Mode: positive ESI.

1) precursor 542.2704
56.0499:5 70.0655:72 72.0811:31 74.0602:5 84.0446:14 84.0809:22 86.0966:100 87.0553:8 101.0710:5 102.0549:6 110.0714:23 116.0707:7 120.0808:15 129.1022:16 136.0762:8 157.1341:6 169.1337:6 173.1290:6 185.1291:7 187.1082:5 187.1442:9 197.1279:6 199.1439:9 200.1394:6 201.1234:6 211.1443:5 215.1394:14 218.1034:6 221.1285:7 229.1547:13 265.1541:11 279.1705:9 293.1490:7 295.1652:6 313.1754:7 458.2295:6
Likely formula C25H39N3O10 ([M+H]+, ion C25H40N3O10+). Retention 2.7 min.
Chance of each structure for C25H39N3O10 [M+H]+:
CCC(C)C(NC(=O)C(NCC(=O)C(O)C(O)C(O)CO)C(C)O)C(=O)NC(Cc1ccccc1)C(=O)O (in silico) 0.17
something else 0.83
Peaks:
458.2295 C24H32N3O6+ (CH8O4 lost)
313.1754 C15H25N2O5+
295.1652 C15H23N2O4+
293.1490 C15H21N2O4+
279.1705 C15H23N2O3+
265.1541 C14H21N2O3+
229.1547 C11H21N2O3+
221.1285 C12H17N2O2+
218.1034 C9H16NO5+
215.1394 C10H19N2O3+
211.1443 C11H19N2O2+
201.1234 C9H17N2O3+
200.1394 C9H18N3O2+
199.1439 C10H19N2O2+
197.1279 C10H17N2O2+
187.1442 C9H19N2O2+
187.1082 C8H15N2O3+
185.1291 C9H17N2O2+
173.1290 C8H17N2O2+
169.1337 C9H17N2O+
157.1341 C8H17N2O+
136.0762 C8H10NO+
120.0808 C8H10N+
116.0707 C5H10NO2+
110.0714 C5H8N3+
102.0549 C4H8NO2+
101.0710 C4H9N2O+
87.0553 C3H7N2O+
86.0966 C5H12N+
84.0809 C5H10N+
84.0446 C4H6NO+
74.0602 C3H8NO+
72.0811 C4H10N+
70.0655 C4H8N+
56.0499 C3H6N+

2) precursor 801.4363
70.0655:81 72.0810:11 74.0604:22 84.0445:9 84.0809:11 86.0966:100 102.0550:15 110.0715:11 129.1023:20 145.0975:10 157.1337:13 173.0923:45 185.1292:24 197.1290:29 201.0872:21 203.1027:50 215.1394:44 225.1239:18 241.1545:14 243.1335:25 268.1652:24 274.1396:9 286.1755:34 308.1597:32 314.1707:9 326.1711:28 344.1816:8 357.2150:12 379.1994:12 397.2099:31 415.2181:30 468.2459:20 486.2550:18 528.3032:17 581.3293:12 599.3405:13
Fragments with one fitting formula: 173.0923 C7H13N2O3+, 157.1337 C8H17N2O+, 145.0975 C6H13N2O2+, 110.0715 C5H8N3+, 102.0550 C4H8NO2+, 86.0966 C5H12N+, 84.0809 C5H10N+, 84.0445 C4H6NO+, 74.0604 C3H8NO+, 72.0810 C4H10N+, 70.0655 C4H8N+. Retention 2.7 min.

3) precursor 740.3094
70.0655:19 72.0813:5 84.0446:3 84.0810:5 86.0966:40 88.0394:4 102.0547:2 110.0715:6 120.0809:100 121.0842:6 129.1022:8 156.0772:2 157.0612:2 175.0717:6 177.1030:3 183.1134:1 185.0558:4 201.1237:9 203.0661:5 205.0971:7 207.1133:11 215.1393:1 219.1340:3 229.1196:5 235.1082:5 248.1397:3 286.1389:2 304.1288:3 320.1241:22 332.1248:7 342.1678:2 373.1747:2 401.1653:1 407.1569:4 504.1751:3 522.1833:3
Best ion formula, uncertain: C31H46N7O14+. Retention 2.7 min.
Peaks:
320.1241 C15H18N3O5+
235.1082 C12H15N2O3+
229.1196 C11H13N6+
207.1133 C11H15N2O2+
205.0971 C11H13N2O2+
203.0661 C7H11N2O5+
201.1237 C9H17N2O3+
175.0717 C6H11N2O4+
120.0809 C8H10N+
110.0715 C5H8N3+
88.0394 C3H6NO2+
86.0966 C5H12N+
84.0810 C5H10N+
72.0813 C4H10N+
70.0655 C4H8N+

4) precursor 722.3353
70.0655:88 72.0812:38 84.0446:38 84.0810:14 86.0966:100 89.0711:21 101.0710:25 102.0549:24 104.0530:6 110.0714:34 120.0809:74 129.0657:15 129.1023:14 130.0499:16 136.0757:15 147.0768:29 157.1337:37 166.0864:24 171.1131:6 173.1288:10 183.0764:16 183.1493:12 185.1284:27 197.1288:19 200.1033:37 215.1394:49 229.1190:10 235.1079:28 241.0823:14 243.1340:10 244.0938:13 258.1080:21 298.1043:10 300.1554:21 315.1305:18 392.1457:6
Likely formula C32H47N7O12 ([M+H]+, ion C32H48N7O12+). Retention 2.7 min.
Peaks:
315.1305 C12H19N4O6+
300.1554 C13H22N3O5+
258.1080 C10H16N3O5+
243.1340 C11H19N2O4+
241.0823 C10H13N2O5+
235.1079 C12H15N2O3+
215.1394 C10H19N2O3+
200.1033 C8H14N3O3+
197.1288 C10H17N2O2+
185.1284 C9H17N2O2+
183.1493 C10H19N2O+
183.0764 C8H11N2O3+
173.1288 C8H17N2O2+
171.1131 C8H15N2O2+
166.0864 C9H12NO2+
157.1337 C8H17N2O+
147.0768 C5H11N2O3+
136.0757 C8H10NO+
130.0499 C5H8NO3+
129.0657 C5H9N2O2+
120.0809 C8H10N+
110.0714 C5H8N3+
102.0549 C4H8NO2+
101.0710 C4H9N2O+
89.0711 C3H9N2O+
86.0966 C5H12N+
84.0810 C5H10N+
84.0446 C4H6NO+
72.0812 C4H10N+
70.0655 C4H8N+

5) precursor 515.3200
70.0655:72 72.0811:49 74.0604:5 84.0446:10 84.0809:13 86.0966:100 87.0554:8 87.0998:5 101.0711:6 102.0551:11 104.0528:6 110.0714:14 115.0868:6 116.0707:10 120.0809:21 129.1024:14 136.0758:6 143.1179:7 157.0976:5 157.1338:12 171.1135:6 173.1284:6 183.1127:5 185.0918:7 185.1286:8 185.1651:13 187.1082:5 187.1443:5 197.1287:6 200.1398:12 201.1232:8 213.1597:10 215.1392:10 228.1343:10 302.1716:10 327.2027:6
Fragments with one fitting formula: 173.1284 C8H17N2O2+, 171.1135 C8H15N2O2+, 157.1338 C8H17N2O+, 157.0976 C7H13N2O2+, 143.1179 C7H15N2O+, 136.0758 C8H10NO+, 120.0809 C8H10N+, 116.0707 C5H10NO2+, 115.0868 C5H11N2O+, 110.0714 C5H8N3+, 102.0551 C4H8NO2+, 101.0711 C4H9N2O+, 87.0554 C3H7N2O+, 86.0966 C5H12N+, 84.0809 C5H10N+, 84.0446 C4H6NO+, 74.0604 C3H8NO+, 72.0811 C4H10N+, 70.0655 C4H8N+. Retention 2.8 min.

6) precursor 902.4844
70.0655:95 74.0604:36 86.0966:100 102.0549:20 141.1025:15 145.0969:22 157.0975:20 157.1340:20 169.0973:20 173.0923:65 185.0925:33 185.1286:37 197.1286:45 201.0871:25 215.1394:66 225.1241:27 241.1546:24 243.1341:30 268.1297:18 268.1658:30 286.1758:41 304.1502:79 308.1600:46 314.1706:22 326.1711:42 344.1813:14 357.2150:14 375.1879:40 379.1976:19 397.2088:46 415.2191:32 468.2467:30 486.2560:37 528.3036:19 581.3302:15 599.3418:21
Best ion formula, uncertain: C39H68N9O15+. Retention 2.8 min.
Peaks:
344.1813 C15H26N3O6+
326.1711 C15H24N3O5+
314.1706 C14H24N3O5+
308.1600 C15H22N3O4+
304.1502 C12H22N3O6+
286.1758 C13H24N3O4+
268.1658 C13H22N3O3+
243.1341 C11H19N2O4+
241.1546 C12H21N2O3+
225.1241 C11H17N2O3+
215.1394 C10H19N2O3+
201.0871 C8H13N2O4+
197.1286 C10H17N2O2+
185.1286 C9H17N2O2+
185.0925 C8H13N2O3+
173.0923 C7H13N2O3+
169.0973 C8H13N2O2+
157.1340 C8H17N2O+
157.0975 C7H13N2O2+
145.0969 C6H13N2O2+
141.1025 C7H13N2O+
102.0549 C4H8NO2+
86.0966 C5H12N+
74.0604 C3H8NO+
70.0655 C4H8N+

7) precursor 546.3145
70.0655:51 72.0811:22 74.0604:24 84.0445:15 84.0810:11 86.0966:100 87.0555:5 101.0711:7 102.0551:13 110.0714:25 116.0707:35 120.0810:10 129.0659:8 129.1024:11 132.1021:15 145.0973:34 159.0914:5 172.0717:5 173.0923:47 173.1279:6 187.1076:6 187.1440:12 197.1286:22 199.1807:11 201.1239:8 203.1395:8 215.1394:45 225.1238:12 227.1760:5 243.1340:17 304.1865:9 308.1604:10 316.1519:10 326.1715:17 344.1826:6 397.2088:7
Likely formula C24H43N5O9 ([M+H]+, ion C24H44N5O9+). Retention 2.8 min.
Peaks:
397.2088 C18H29N4O6+
344.1826 C15H26N3O6+
326.1715 C15H24N3O5+
308.1604 C15H22N3O4+
304.1865 C13H26N3O5+
243.1340 C11H19N2O4+
227.1760 C12H23N2O2+
225.1238 C11H17N2O3+
215.1394 C10H19N2O3+
203.1395 C9H19N2O3+
201.1239 C9H17N2O3+
199.1807 C11H23N2O+
197.1286 C10H17N2O2+
187.1440 C9H19N2O2+
187.1076 C8H15N2O3+
173.1279 C8H17N2O2+
173.0923 C7H13N2O3+
172.0717 C6H10N3O3+
159.0914 C10H11N2+
145.0973 C6H13N2O2+
132.1021 C6H14NO2+
129.0659 C5H9N2O2+
120.0810 C8H10N+
116.0707 C5H10NO2+
110.0714 C5H8N3+
102.0551 C4H8NO2+
101.0711 C4H9N2O+
87.0555 C3H7N2O+
86.0966 C5H12N+
84.0810 C5H10N+
84.0445 C4H6NO+
74.0604 C3H8NO+
72.0811 C4H10N+
70.0655 C4H8N+

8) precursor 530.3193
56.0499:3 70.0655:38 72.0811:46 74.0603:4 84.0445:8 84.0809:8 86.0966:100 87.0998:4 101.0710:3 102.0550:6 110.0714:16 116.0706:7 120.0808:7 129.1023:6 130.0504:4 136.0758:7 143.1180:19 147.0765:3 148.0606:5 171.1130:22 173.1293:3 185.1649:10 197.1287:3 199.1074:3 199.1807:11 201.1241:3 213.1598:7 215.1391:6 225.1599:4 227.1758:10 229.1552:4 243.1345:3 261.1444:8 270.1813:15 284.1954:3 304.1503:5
Likely formula C24H43N5O8 ([M+H]+, ion C24H44N5O8+). A better scan would help confirm this. Retention 2.8 min.
Peaks:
304.1503 C12H22N3O6+
270.1813 C13H24N3O3+
261.1444 C11H21N2O5+
227.1758 C12H23N2O2+
215.1391 C10H19N2O3+
213.1598 C11H21N2O2+
199.1807 C11H23N2O+
185.1649 C10H21N2O+
171.1130 C8H15N2O2+
148.0606 C5H10NO4+
143.1180 C7H15N2O+
136.0758 C8H10NO+
130.0504 C5H8NO3+
120.0808 C8H10N+
116.0706 C5H10NO2+
110.0714 C5H8N3+
102.0550 C4H8NO2+
86.0966 C5H12N+
84.0809 C5H10N+
84.0445 C4H6NO+
72.0811 C4H10N+
70.0655 C4H8N+

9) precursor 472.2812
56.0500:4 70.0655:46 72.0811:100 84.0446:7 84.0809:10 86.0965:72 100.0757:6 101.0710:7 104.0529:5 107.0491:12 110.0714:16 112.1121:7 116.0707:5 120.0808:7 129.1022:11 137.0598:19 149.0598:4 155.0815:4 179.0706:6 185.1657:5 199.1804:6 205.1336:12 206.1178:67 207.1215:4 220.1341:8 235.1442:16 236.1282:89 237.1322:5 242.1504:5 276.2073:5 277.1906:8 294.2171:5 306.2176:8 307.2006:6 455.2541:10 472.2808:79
Likely formula C26H37N3O5 ([M+H]+, ion C26H38N3O5+). A better scan would help confirm this. Retention 2.8 min.
Chance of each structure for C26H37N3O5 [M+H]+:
COc1cc(CCC(=O)NCCCN(CCCCN)C(=O)CCc2ccc(O)cc2)ccc1O (in silico) 0.10
COc1cc(CCC(=O)N(CCCCN)CCCNC(=O)CCc2ccc(O)cc2)ccc1O (in silico) 0.04
something else 0.86
Peaks:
472.2808 C26H38N3O5+ (precursor)
455.2541 C26H35N2O5+ (NH3 lost)
306.2176 C17H28N3O2+
294.2171 C16H28N3O2+
277.1906 C16H25N2O2+
276.2073 C16H26N3O+
242.1504 C11H20N3O3+
236.1282 C13H18NO3+
235.1442 C13H19N2O2+
220.1341 C13H18NO2+
206.1178 C12H16NO2+
205.1336 C12H17N2O+
199.1804 C11H23N2O+
185.1657 C10H21N2O+
179.0706 C10H11O3+
155.0815 C7H11N2O2+
149.0598 C9H9O2+
137.0598 C8H9O2+
120.0808 C8H10N+
116.0707 C5H10NO2+
112.1121 C7H14N+
110.0714 C5H8N3+
107.0491 C7H7O+
101.0710 C4H9N2O+
100.0757 C5H10NO+
86.0965 C5H12N+
84.0809 C5H10N+
84.0446 C4H6NO+
72.0811 C4H10N+
70.0655 C4H8N+
56.0500 C3H6N+

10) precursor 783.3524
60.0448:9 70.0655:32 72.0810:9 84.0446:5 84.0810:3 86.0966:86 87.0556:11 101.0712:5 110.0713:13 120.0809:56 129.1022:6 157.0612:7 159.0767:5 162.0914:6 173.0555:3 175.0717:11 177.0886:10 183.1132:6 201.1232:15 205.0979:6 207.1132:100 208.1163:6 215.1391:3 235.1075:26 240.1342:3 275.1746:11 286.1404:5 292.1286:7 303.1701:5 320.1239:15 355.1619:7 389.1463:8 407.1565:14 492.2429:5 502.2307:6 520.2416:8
Fragments with one fitting formula: 159.0767 C6H11N2O3+, 157.0612 C6H9N2O3+, 120.0809 C8H10N+, 110.0713 C5H8N3+, 101.0712 C4H9N2O+, 87.0556 C3H7N2O+, 86.0966 C5H12N+, 84.0446 C4H6NO+, 72.0810 C4H10N+, 70.0655 C4H8N+, 60.0448 C2H6NO+. Retention 2.8 min.

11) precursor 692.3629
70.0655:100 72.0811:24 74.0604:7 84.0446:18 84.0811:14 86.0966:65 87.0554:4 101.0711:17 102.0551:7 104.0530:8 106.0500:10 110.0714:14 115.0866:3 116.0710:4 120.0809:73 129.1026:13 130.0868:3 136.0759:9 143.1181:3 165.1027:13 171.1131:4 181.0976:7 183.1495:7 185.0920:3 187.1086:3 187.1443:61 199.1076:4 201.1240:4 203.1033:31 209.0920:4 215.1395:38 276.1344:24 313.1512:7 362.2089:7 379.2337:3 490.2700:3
Likely formula C32H49N7O10 ([M+H]+, ion C32H50N7O10+). Retention 2.8 min.
Chance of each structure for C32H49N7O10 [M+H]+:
CC(C)CC(NC(=O)C(N)C(C)O)C(=O)NC(Cc1ccccc1)C(=O)NC(CCC(N)=O)C(=O)N1CCCC1C(=O)NC(CO)C(=O)O (in silico) 0.08
CCC(C)C(NC(=O)C(N)C(C)O)C(=O)NC(Cc1ccccc1)C(=O)NC(CCC(N)=O)C(=O)N1CCCC1C(=O)NC(CO)C(=O)O (in silico) 0.04
something else 0.88
Peaks:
313.1512 C13H21N4O5+
276.1344 C14H18N3O3+
215.1395 C10H19N2O3+
201.1240 C9H17N2O3+
187.1443 C9H19N2O2+
183.1495 C10H19N2O+
181.0976 C9H13N2O2+
171.1131 C8H15N2O2+
165.1027 C9H13N2O+
136.0759 C8H10NO+
120.0809 C8H10N+
110.0714 C5H8N3+
106.0500 C3H8NO3+
102.0551 C4H8NO2+
101.0711 C4H9N2O+
86.0966 C5H12N+
84.0811 C5H10N+
84.0446 C4H6NO+
74.0604 C3H8NO+
72.0811 C4H10N+
70.0655 C4H8N+

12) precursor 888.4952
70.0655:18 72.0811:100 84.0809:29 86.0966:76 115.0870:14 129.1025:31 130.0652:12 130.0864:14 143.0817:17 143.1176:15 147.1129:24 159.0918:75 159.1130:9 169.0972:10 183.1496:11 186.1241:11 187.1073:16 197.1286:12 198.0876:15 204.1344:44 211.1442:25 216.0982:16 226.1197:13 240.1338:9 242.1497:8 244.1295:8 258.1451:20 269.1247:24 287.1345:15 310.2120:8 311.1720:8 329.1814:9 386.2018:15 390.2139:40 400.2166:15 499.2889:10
Best ion formula, uncertain: C41H66N11O11+. Retention 2.8 min.
Peaks:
386.2018 C15H32NO10+
310.2120 C16H28N3O3+
269.1247 C11H17N4O4+
258.1451 C11H20N3O4+
244.1295 C10H18N3O4+
242.1497 C11H20N3O3+
240.1338 C11H18N3O3+
226.1197 C10H16N3O3+
216.0982 C8H14N3O4+
211.1442 C11H19N2O2+
204.1344 C8H18N3O3+
198.0876 C8H12N3O3+
197.1286 C10H17N2O2+
187.1073 C8H15N2O3+
186.1241 C8H16N3O2+
183.1496 C10H19N2O+
169.0972 C8H13N2O2+
159.1130 C7H15N2O2+
159.0918 C10H11N2+
147.1129 C6H15N2O2+
143.1176 C7H15N2O+
143.0817 C6H11N2O2+
130.0864 C6H12NO2+
130.0652 C9H8N+
115.0870 C5H11N2O+
86.0966 C5H12N+
84.0809 C5H10N+
72.0811 C4H10N+
70.0655 C4H8N+

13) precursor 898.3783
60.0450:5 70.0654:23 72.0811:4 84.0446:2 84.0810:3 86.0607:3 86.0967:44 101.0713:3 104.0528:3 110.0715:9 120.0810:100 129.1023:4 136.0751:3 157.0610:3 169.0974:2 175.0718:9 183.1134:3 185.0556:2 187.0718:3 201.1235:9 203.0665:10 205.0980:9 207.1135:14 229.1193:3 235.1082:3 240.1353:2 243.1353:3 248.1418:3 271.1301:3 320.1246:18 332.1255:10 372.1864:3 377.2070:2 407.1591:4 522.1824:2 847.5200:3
Fragments with one fitting formula: 120.0810 C8H10N+, 110.0715 C5H8N3+, 86.0967 C5H12N+, 70.0654 C4H8N+. Retention 2.8 min.

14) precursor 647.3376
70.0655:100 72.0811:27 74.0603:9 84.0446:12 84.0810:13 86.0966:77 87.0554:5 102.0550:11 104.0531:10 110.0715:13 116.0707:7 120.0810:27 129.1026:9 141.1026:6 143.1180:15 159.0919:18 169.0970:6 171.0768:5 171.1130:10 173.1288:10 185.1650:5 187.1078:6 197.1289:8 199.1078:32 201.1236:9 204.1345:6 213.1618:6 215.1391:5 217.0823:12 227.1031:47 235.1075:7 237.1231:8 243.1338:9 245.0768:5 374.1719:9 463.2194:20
Best ion formula, uncertain: C31H47N6O9+. This ion alone may not settle the call. Retention 2.9 min.
Peaks:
463.2194 C22H31N4O7+
374.1719 C19H24N3O5+
245.0768 C9H13N2O6+
243.1338 C11H19N2O4+
237.1231 C12H17N2O3+
235.1075 C12H15N2O3+
227.1031 C10H15N2O4+
217.0823 C8H13N2O5+
215.1391 C10H19N2O3+
204.1345 C8H18N3O3+
201.1236 C9H17N2O3+
199.1078 C9H15N2O3+
197.1289 C10H17N2O2+
187.1078 C8H15N2O3+
185.1650 C10H21N2O+
173.1288 C8H17N2O2+
171.1130 C8H15N2O2+
171.0768 C7H11N2O3+
169.0970 C8H13N2O2+
159.0919 C10H11N2+
143.1180 C7H15N2O+
141.1026 C7H13N2O+
120.0810 C8H10N+
116.0707 C5H10NO2+
110.0715 C5H8N3+
102.0550 C4H8NO2+
87.0554 C3H7N2O+
86.0966 C5H12N+
84.0810 C5H10N+
84.0446 C4H6NO+
74.0603 C3H8NO+
72.0811 C4H10N+
70.0655 C4H8N+

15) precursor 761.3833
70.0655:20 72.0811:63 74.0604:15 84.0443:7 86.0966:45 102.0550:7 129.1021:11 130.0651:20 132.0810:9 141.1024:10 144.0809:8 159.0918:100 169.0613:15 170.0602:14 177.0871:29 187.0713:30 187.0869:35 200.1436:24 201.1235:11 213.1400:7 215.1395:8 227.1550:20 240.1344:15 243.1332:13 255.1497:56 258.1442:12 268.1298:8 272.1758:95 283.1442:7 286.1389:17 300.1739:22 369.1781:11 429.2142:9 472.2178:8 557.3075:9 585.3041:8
Likely formula C35H52N8O11 ([M+H]+, ion C35H53N8O11+). Retention 2.9 min.
Peaks:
429.2142 C22H29N4O5+
300.1739 C22H22N+
283.1442 C17H19N2O2+
272.1758 C16H22N3O+
258.1442 C11H20N3O4+
255.1497 C16H19N2O+
240.1344 C11H18N3O3+
227.1550 C15H19N2+
215.1395 C10H19N2O3+
201.1235 C9H17N2O3+
200.1436 C14H18N+
187.0869 C11H11N2O+
187.0713 C7H11N2O4+
177.0871 C6H13N2O4+
170.0602 C11H8NO+
169.0613 C7H9N2O3+
159.0918 C10H11N2+
144.0809 C10H10N+
141.1024 C7H13N2O+
132.0810 C9H10N+
130.0651 C9H8N+
102.0550 C4H8NO2+
86.0966 C5H12N+
84.0443 C4H6NO+
74.0604 C3H8NO+
72.0811 C4H10N+
70.0655 C4H8N+

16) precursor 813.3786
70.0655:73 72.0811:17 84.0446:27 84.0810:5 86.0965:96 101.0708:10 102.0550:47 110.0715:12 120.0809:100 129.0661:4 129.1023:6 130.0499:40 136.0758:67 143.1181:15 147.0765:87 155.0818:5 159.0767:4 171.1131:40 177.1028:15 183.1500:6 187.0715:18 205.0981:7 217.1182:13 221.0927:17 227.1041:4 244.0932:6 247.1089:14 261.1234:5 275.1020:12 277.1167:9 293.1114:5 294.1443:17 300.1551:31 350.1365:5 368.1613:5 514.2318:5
Likely formula C38H52N8O12 ([M+H]+, ion C38H53N8O12+). Retention 2.9 min.
Peaks:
300.1551 C13H22N3O5+
294.1443 C14H20N3O4+
293.1114 C10H13N8O3+
277.1167 C10H13N8O2+
261.1234 C14H17N2O3+
247.1089 C13H15N2O3+
244.0932 C9H14N3O5+
227.1041 C11H11N6+
221.0927 C11H13N2O3+
217.1182 C9H17N2O4+
205.0981 C11H13N2O2+
187.0715 C7H11N2O4+
183.1500 C10H19N2O+
177.1028 C10H13N2O+
171.1131 C8H15N2O2+
159.0767 C6H11N2O3+
155.0818 C7H11N2O2+
147.0765 C5H11N2O3+
143.1181 C7H15N2O+
136.0758 C8H10NO+
130.0499 C5H8NO3+
129.0661 C5H9N2O2+
120.0809 C8H10N+
110.0715 C5H8N3+
102.0550 C4H8NO2+
101.0708 C4H9N2O+
86.0965 C5H12N+
84.0810 C5H10N+
84.0446 C4H6NO+
72.0811 C4H10N+
70.0655 C4H8N+

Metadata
Sample origin: Mus musculus
Acquired on: Q Exactive
Material: colon
Method: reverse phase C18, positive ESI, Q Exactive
Extract: methanol-water (1:1)
Data set: ABX 3D Mouse Plates 1-16
